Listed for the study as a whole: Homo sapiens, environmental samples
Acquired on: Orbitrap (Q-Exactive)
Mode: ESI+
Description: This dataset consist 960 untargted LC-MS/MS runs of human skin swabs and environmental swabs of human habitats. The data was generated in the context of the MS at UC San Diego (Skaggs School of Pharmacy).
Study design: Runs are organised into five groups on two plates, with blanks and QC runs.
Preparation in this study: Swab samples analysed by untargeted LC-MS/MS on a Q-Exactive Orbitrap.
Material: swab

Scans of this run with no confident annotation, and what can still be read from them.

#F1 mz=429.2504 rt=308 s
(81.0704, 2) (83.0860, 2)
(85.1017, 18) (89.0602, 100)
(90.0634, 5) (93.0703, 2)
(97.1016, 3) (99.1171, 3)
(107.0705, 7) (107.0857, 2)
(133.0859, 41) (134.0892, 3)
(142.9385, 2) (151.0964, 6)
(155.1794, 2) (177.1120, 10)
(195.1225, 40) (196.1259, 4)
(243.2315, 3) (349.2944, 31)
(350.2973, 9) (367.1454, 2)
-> Ion formula probably C19H41O8S+.
Structure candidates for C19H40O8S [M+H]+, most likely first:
- CCCCCCCCCCCOCCOCCOCCOCCOS(=O)(=O)O 0.38
- not listed 0.62
Assigned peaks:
- 85.1017 C6H13+
- 89.0602 C4H9O2+
- 107.0705 C4H11O3+
- 133.0859 C6H13O3+
- 151.0964 C6H15O4+
- 177.1120 C8H17O4+
- 195.1225 C8H19O5+
- 349.2944 C19H41O5+ (loss of SO3)

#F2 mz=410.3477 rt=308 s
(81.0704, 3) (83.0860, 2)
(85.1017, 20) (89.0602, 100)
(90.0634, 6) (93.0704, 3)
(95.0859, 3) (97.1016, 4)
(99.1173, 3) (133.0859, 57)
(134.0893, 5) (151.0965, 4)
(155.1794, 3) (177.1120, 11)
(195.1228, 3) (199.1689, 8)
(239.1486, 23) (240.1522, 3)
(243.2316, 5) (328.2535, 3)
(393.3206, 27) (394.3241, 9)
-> [M+NH4]+ of C21H44O6; a weak lead is 2-[2-[2-[2-(2-undecoxyethoxy)ethoxy]ethoxy]ethoxy]ethanol, CCCCCCCCCCCOCCOCCOCCOCCOCCO or something close to it. Class: Organooxygen compounds.
Structure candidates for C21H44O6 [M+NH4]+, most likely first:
- 2-[2-[2-[2-(2-undecoxyethoxy)ethoxy]ethoxy]ethoxy]ethanol, CCCCCCCCCCCOCCOCCOCCOCCOCCO 0.64
- CC(C)CCCCCCCCOCCOCCOCCOCCOCCO 0.05
- not listed 0.31
Assigned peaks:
- 85.1017 C6H13+
- 151.0965 C6H15O4+
- 199.1689 C12H23O2+
- 239.1486 C10H23O6+
- 393.3206 C21H45O6+ (loss of NH3)

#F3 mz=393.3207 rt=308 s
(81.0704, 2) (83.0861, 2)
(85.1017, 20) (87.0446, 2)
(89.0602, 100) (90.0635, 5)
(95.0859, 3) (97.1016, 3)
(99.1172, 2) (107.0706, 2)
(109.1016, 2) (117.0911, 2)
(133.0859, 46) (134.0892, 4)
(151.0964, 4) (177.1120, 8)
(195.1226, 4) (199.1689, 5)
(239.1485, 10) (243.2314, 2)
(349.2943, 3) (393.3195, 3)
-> [M+H]+ of C21H44O6; a weak lead is 2-[2-[2-[2-(2-undecoxyethoxy)ethoxy]ethoxy]ethoxy]ethanol, CCCCCCCCCCCOCCOCCOCCOCCOCCO or something close to it. Class: Organooxygen compounds.
Structure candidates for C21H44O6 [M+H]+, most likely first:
- 2-[2-[2-[2-(2-undecoxyethoxy)ethoxy]ethoxy]ethoxy]ethanol, CCCCCCCCCCCOCCOCCOCCOCCOCCO 0.51
- CCCCCCCCC(C)COCCOCCOCCOCCOCCO 0.04
- CCCCCCCC(C)CCOCCOCCOCCOCCOCCO 0.03
- CCCCCCC(C)CCCOCCOCCOCCOCCOCCO 0.03
- not listed 0.39
Assigned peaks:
- 85.1017 C6H13+
- 199.1689 C12H23O2+
- 239.1485 C10H23O6+
- 393.3195 C21H45O6+ (precursor)

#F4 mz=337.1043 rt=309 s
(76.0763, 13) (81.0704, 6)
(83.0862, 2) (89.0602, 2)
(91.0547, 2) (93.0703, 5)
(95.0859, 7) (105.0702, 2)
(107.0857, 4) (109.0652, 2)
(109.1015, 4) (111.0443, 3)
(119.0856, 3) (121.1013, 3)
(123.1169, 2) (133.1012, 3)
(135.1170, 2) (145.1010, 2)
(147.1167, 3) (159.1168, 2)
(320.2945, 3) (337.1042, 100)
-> Ion formula probably C18H18NaO5+.
Assigned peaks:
- 81.0704 C6H9+
- 83.0862 C6H11+
- 91.0547 C7H7+
- 93.0703 C7H9+
- 95.0859 C7H11+
- 105.0702 C8H9+
- 107.0857 C8H11+
- 109.0652 C7H9O+
- 109.1015 C8H13+
- 111.0443 C6H7O2+
- 119.0856 C9H11+
- 121.1013 C9H13+
- 133.1012 C10H13+
- 135.1170 C10H15+
- 145.1010 C11H13+
- 147.1167 C11H15+
- 159.1168 C12H15+
- 337.1042 C18H18NaO5+ (precursor)

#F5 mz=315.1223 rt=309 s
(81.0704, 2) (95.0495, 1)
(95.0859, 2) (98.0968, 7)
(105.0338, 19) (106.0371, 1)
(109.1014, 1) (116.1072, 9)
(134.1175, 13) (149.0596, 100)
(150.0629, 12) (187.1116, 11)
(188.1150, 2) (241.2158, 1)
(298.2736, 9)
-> [M+H]+ of C18H18O5; probably Diethylene glycol dibenzoate, O=C(OCCOCCOC(=O)c1ccccc1)c1ccccc1 or a near isomer.
Structure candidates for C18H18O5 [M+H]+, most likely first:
- Diethylene glycol dibenzoate, O=C(OCCOCCOC(=O)c1ccccc1)c1ccccc1 0.41
- not listed 0.59
Assigned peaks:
- 105.0338 C7H5O+
- 149.0596 C9H9O2+
- 187.1116 C13H15O+

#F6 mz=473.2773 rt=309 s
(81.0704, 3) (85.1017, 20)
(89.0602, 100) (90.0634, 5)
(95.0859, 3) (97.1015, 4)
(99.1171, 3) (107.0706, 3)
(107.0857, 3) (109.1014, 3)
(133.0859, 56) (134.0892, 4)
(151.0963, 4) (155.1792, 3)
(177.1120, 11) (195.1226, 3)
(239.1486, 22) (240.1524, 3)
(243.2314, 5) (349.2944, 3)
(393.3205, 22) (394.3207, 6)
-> Mass differences fit SO3 to 393.3205. Small ions: 133.0859 C6H13O3+, 89.0602 C4H9O2+, 85.1017 C6H13+. Commonly read as 133.0859 (polyethylene glycol unit), 89.0602 (polyethylene glycol unit), though other structures fit. No formula scored well. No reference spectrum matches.

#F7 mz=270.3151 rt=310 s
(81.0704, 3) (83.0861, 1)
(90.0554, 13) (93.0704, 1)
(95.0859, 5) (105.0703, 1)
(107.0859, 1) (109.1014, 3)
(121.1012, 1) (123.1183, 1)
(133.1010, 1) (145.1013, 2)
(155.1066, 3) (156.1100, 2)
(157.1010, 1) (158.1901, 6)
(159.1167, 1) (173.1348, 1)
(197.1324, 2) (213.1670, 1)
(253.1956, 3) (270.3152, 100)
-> Composition C18H40N+; not identified further. A better scan would help confirm this.

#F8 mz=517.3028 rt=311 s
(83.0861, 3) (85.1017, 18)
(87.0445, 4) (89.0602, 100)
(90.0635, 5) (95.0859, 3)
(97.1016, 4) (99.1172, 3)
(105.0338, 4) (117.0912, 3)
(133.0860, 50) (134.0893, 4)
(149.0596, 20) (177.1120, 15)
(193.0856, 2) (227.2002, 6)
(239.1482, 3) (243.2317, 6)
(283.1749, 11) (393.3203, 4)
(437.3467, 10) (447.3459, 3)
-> Ion formula probably C23H49O10S+. This ion alone may not settle the call.
Assigned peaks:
- 85.1017 C6H13+
- 87.0445 C4H7O2+
- 89.0602 C4H9O2+
- 133.0860 C6H13O3+
- 149.0596 C9H9O2+
- 177.1120 C8H17O4+
- 227.2002 C14H27O2+
- 243.2317 C15H31O2+
- 283.1749 C12H27O7+
- 393.3203 C21H45O6+
- 437.3467 C23H49O7+ (loss of SO3)
